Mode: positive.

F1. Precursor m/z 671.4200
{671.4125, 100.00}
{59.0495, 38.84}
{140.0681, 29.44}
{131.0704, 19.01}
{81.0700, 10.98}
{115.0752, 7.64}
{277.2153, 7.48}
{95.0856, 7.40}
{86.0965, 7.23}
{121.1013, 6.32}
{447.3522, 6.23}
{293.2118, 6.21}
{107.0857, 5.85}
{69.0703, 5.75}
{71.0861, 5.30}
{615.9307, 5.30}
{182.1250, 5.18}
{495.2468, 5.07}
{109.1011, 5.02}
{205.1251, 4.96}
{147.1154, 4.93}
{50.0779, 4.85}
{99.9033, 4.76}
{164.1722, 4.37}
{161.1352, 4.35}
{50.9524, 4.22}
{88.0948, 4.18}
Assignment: Low-mass fragments fit 121.1013 C9H13+, 109.1011 C8H13+, 107.0857 C8H11+, 95.0856 C7H11+, 86.0965 C5H12N+, 81.0700 C6H9+, 71.0861 C5H11+, 69.0703 C5H9+, 59.0495 C3H7O+. Often a marker: 86.0965 (leucine or isoleucine immonium); isomers are possible. No formula scored well. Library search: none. Observed at 4.9 min.

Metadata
Species: Mus musculus
Acquired on: Q Exactive
Study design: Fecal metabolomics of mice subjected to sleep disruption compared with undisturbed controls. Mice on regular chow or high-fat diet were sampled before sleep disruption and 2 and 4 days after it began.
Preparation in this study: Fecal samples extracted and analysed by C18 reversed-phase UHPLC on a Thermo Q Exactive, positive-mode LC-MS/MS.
Sample: latitude and longitude as deposited: 42.06 N, 87.67 W; treatment: sleep disruption; strain: C57BL/6N; method: C18 RP UHPLC, Q Exactive, positive mode; medium: regular chow diet; time: day 4 of sleep disruption; material: feces
Project: ONR MouseStudy
MassIVE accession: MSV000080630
